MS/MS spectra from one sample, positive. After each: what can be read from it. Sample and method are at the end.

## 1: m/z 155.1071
{"mzs": [109.0969, 91.0551, 83.0848, 81.0700, 79.0543, 71.0487, 67.0554, 57.0359, 56.9671, 55.0566, 41.0423], "intensities": [30, 18, 22, 4, 21, 6, 100, 14, 11, 40, 24], "annotation": ["", "C7H7+", "C6H11+", "C6H9+", "C6H7+", "C4H7O+", "C5H7+", "", "", "", ""]}
Call: Likely formula C9H14O2 ([M+H]+, ion C9H15O2+). Estimated probability 0.85. Eluted at 165 s.

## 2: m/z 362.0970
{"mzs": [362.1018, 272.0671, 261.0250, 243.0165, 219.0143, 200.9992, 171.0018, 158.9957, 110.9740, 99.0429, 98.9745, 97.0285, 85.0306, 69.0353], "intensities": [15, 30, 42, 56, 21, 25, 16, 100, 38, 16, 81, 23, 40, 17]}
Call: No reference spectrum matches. Formula: undetermined. Eluted at 44 s.

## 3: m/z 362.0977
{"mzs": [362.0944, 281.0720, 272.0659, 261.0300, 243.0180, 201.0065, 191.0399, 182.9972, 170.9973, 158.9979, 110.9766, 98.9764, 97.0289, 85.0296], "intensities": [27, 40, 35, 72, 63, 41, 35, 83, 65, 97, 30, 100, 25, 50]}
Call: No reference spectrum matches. Formula: undetermined. Small ions: 85.0296 C4H5O2+. Eluted at 38 s.

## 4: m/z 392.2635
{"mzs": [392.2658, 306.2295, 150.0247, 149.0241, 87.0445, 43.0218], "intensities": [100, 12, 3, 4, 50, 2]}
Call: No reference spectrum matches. Tentative formulas, best first: C19H38NO7+ (73% of fragment height). Under C19H38NO7+: fragment formulas: 306.2295 C15H32NO5+, 149.0241 C8H5O3+, 87.0445 C4H7O2+. Eluted at 179 s.

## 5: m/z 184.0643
{"mzs": [184.0631, 104.1065, 101.9500, 86.0937, 71.9531, 60.0823, 58.0667, 45.0342, 44.0528], "intensities": [20, 100, 16, 4, 3, 17, 7, 3, 4], "annotation": ["precursor", "C5H14NO+", "", "", "", "C3H10N+", "C3H8N+", "", ""]}
Call: Tentatively choline sulfate, C[N+](C)(C)CCOS(=O)(=O)[O-] (C5H14NO4S, [M]+). Class: Organic sulfuric acids and derivatives. Estimated probability 0.69. Eluted at 43 s.
Possible structures for C5H13NO4S [M]+ (probability): choline sulfate, C[N+](C)(C)CCOS(=O)(=O)[O-]: 69%; none of these: 31%

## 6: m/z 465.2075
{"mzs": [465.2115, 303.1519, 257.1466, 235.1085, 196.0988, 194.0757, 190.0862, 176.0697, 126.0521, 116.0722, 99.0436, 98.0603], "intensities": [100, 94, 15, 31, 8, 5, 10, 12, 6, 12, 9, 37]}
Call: Ion formula C19H33N2O11+; adduct and structure open. Eluted at 45 s.

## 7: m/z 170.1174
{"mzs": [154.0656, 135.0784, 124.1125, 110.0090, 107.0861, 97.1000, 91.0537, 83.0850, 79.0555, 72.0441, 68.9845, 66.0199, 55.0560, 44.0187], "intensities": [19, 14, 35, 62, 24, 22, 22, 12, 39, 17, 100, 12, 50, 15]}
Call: Likely formula C9H15NO2 ([M+H]+, ion C9H16NO2+). Much of the strong signal is not assigned to this ion. Eluted at 159 s.

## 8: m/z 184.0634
{"mzs": [104.1075, 86.1029, 60.0825, 58.0672, 45.0632, 45.0414, 45.0348, 44.0517], "intensities": [100, 14, 36, 20, 4, 4, 4, 6], "annotation": ["C5H14NO+", "", "", "", "", "", "", ""]}
Call: Tentatively choline sulfate, C[N+](C)(C)CCOS(=O)(=O)[O-] (C5H14NO4S, [M]+). Class: Organic sulfuric acids and derivatives. This scan alone may not settle the call. Estimated probability 0.63. Eluted at 47 s.
Possible structures for C5H13NO4S [M]+ (probability): choline sulfate, C[N+](C)(C)CCOS(=O)(=O)[O-]: 63%; none of these: 37%

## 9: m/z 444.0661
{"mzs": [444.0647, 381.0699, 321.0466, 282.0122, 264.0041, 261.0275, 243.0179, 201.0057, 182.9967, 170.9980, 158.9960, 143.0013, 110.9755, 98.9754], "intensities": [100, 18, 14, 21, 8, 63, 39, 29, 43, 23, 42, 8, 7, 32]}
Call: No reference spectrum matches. Formula: undetermined. Neutral losses: C6H10O5 to 282.0122, C6H12O6 to 264.0041. Eluted at 42 s.

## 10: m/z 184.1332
{"mzs": [121.1013, 107.0832, 101.9499, 95.0882, 93.0708, 91.0558, 84.9590, 83.0858, 81.0724, 79.0548, 77.0386, 71.9524, 67.0574, 57.0346], "intensities": [41, 14, 100, 31, 58, 67, 43, 14, 19, 98, 45, 16, 54, 28], "annotation": ["C9H13+", "", "", "", "C7H9+", "C7H7+", "", "C6H11+", "", "C6H7+", "C6H5+", "", "", "C3H5O+"]}
Call: Ion formula C10H18NO2+; adduct and structure open. Estimated probability 0.98. Eluted at 187 s.

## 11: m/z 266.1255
{"mzs": [266.1263, 234.0987, 206.1251, 206.1026, 205.0908, 203.0531, 191.0796, 191.0562, 177.0765, 175.0600, 147.0693, 136.0505, 134.0361, 106.0406], "intensities": [48, 100, 4, 18, 4, 32, 4, 8, 6, 33, 10, 15, 9, 4], "annotation": ["precursor", "C10H12N5O2+", "", "C9H12N5O+", "", "", "", "C8H7N4O2+", "C8H9N4O+", "", "", "C6H6N3O+", "C6H4N3O+", ""]}
Call: Likely formula C11H15N5O3 ([M+H]+, ion C11H16N5O3+). Estimated probability 0.83. Eluted at 134 s.

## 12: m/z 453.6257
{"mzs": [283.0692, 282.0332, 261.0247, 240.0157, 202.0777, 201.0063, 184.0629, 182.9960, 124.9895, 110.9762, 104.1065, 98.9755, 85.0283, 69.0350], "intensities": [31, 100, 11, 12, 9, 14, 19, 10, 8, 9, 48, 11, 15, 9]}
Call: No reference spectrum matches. Formula: undetermined. Small ions: 104.1065 C5H14NO+, 69.0350 C4H5O+. Eluted at 39 s.

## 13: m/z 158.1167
{"mzs": [116.0602, 115.0639, 115.0548, 98.9751, 95.0847, 93.0684, 89.0398, 80.0612, 79.0542, 77.0442, 69.0698, 67.0567, 55.0560, 41.0444], "intensities": [7, 11, 14, 9, 100, 9, 10, 6, 20, 12, 7, 41, 11, 21], "annotation": ["", "", "", "", "C7H11+", "", "", "", "C6H7+", "", "C5H9+", "", "", ""]}
Call: Tentative composition C8H16NO2+. Another ion of the same compound would help confirm this. Estimated probability 0.62. Eluted at 138 s.

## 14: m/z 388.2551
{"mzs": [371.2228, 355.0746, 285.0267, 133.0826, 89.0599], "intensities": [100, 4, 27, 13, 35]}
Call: Ion formula C16H38NO9+; adduct and structure open. This scan alone may not settle the call. Eluted at 141 s.

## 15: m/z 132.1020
{"mzs": [86.0977, 72.9378, 69.0716, 55.0569, 44.0525, 43.0576, 41.0415], "intensities": [100, 18, 29, 6, 15, 8, 16], "annotation": ["C5H12N+", "", "", "", "", "", ""]}
Call: Likely formula C6H13NO2 ([M+H]+, ion C6H14NO2+). Class: Carboxylic acids and derivatives. This scan alone may not settle the call. Estimated probability 0.92. Eluted at 60 s.
Possible structures for C6H13NO2 [M+H]+ (probability): Leucine, CC(C)CC(N)C(=O)O: 30%; Norleucine, CCCCC(N)C(=O)O: 7%; Isoleucine, CCC(C)C(N)C(=O)O: 7%; none of these: 56%

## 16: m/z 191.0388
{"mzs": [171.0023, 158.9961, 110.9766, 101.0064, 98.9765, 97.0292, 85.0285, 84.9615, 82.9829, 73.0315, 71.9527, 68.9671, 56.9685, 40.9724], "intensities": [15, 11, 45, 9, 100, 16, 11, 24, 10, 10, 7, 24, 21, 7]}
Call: Likely calcium adduct ion: CaC6H14NOCl+. Estimated probability 0.64. Eluted at 39 s.

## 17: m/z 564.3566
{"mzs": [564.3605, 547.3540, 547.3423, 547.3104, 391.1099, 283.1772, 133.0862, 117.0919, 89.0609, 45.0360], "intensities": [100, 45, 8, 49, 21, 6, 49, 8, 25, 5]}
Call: Tentative composition C24H54NO13+. Eluted at 148 s.

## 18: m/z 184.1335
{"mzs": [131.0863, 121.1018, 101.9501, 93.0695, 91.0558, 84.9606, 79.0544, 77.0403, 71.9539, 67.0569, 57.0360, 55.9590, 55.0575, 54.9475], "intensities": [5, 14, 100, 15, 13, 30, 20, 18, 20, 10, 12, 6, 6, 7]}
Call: Ion formula C10H18NO2+; adduct and structure open. This scan alone may not settle the call. Much of the strong signal is not assigned to this ion. Eluted at 182 s.

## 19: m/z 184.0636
{"mzs": [184.0606, 104.1063, 101.9504, 86.0959, 71.0738, 60.0819, 58.0664, 45.0363], "intensities": [12, 100, 7, 4, 4, 24, 6, 6], "annotation": ["", "C5H14NO+", "", "", "", "C3H10N+", "C3H8N+", ""]}
Call: Tentatively choline sulfate, C[N+](C)(C)CCOS(=O)(=O)[O-] (C5H14NO4S, [M]+). Class: Organic sulfuric acids and derivatives. Estimated probability 0.69. Eluted at 40 s.
Possible structures for C5H13NO4S [M]+ (probability): choline sulfate, C[N+](C)(C)CCOS(=O)(=O)[O-]: 69%; none of these: 31%

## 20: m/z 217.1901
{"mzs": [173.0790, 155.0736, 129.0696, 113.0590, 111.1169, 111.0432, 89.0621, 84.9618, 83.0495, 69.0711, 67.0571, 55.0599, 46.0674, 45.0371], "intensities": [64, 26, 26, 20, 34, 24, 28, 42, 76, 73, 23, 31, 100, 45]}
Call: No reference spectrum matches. Formula: undetermined. Small ions: 111.1169 C8H15+. Eluted at 161 s.

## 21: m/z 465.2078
{"mzs": [465.2068, 303.1533, 268.1186, 250.1088, 238.1079, 235.1056, 218.0798, 198.0737, 190.0856, 188.0922, 176.0698, 116.0698, 99.0446, 98.0610], "intensities": [100, 79, 4, 9, 6, 18, 6, 4, 4, 5, 7, 7, 5, 15], "annotation": ["precursor", "C13H23N2O6+", "C13H18NO5+", "C13H16NO4+", "C12H16NO4+", "", "C12H12NO3+", "", "C11H12NO2+", "C8H14NO4+", "C10H10NO2+", "C5H10NO2+", "C5H7O2+", "C5H8NO+"]}
Call: [M+H]+ of C19H32N2O11; a weak lead is COC1=C(NC(CCC(N)=O)COC2OC(CO)C(O)C(O)C2O)CC(O)(CO)CC1=O or something close to it. Estimated probability 0.51. Eluted at 40 s.
Possible structures for C19H32N2O11 [M+H]+ (probability): COC1=C(NC(CCC(N)=O)COC2OC(CO)C(O)C(O)C2O)CC(O)(CO)CC1=O: 38%; COC1=C(NC(CCC(N)=O)COC2C(CO)OC(O)C(O)C2O)CC(O)(CO)CC1=O: 18%; COC1=C(NC(CO)CCC(N)=O)CC(CO)(OC2C(CO)OC(O)C(O)C2O)CC1=O: 3%; none of these: 41%

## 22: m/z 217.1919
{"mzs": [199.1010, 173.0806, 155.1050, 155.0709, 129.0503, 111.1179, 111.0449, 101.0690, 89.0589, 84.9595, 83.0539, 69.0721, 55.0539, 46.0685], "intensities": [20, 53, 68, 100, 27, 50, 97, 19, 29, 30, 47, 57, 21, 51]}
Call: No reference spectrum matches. Formula: undetermined. Small ions: 111.1179 C8H15+, 89.0589 C4H9O2+, 55.0539 C4H7+. Eluted at 160 s.

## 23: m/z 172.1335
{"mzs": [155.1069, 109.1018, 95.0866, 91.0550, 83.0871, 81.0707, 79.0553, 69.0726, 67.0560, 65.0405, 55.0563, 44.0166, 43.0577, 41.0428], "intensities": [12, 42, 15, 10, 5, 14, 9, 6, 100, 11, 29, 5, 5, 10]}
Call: Ion formula C9H18NO2+; adduct and structure open. This scan alone may not settle the call. Much of the strong signal is not assigned to this ion. Eluted at 167 s.

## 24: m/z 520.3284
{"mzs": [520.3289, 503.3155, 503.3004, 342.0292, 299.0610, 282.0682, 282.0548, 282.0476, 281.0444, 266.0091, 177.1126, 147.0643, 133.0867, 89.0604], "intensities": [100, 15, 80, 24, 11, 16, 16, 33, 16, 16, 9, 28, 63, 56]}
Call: Tentative composition C22H50NO12+. This scan alone may not settle the call. Eluted at 144 s.

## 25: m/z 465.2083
{"mzs": [465.2048, 303.1580, 303.1469, 235.1055, 218.0841, 208.0890, 188.0989, 98.0595, 97.0263, 85.0265, 71.0512], "intensities": [23, 66, 76, 100, 16, 5, 20, 30, 7, 3, 11], "annotation": ["precursor", "", "", "", "", "", "", "C5H8NO+", "", "", ""]}
Call: Likely formula C19H32N2O11 ([M+H]+, ion C19H33N2O11+). This scan alone may not settle the call. Estimated probability 0.89. Eluted at 57 s.
Possible structures for C19H32N2O11 [M+H]+ (probability): COC1=C(NC(CCC(N)=O)COC2OC(CO)C(O)C(O)C2O)CC(O)(CO)CC1=O: 34%; COC1=C(NC(CCC(N)=O)COC2C(CO)OC(O)C(O)C2O)CC(O)(CO)CC1=O: 16%; COC1=C(NC(CO)CCC(N)=O)CC(CO)(OC2C(CO)OC(O)C(O)C2O)CC1=O: 3%; none of these: 47%

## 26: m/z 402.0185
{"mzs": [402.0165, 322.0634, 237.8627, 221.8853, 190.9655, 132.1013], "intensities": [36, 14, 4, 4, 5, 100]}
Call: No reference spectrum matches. Formula: undetermined. Neutral losses: SO3 to 322.0634. Eluted at 157 s.

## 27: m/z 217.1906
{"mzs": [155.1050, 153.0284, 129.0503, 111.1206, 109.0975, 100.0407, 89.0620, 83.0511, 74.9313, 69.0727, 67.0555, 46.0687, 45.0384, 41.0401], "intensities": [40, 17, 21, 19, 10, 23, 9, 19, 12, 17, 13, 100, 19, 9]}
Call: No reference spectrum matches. Formula: undetermined. Small ions: 41.0401 C3H5+. Eluted at 167 s.

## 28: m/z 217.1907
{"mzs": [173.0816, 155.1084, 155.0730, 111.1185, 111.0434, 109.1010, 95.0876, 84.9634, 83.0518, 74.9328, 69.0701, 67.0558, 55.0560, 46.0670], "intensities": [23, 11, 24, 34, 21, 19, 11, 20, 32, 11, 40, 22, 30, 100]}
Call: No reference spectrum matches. Formula: undetermined. Small ions: 111.1185 C8H15+, 69.0701 C5H9+. Eluted at 163 s.

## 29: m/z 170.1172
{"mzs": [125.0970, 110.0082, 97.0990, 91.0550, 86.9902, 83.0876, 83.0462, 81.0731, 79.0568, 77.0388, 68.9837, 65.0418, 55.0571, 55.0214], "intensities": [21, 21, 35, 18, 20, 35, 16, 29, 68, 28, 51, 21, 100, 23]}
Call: Ion formula C9H16NO2+; adduct and structure open. This scan alone may not settle the call. Much of the strong signal is not assigned to this ion. Eluted at 165 s.

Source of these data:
Source given for the study: unidentified soil organisms
Acquired on: TripleTOF 5600
Material: soil
Method: positive mode, TripleTOF 5600
Title: Nitrogen deposition soil samples
Tags: untargeted soil metabolomics
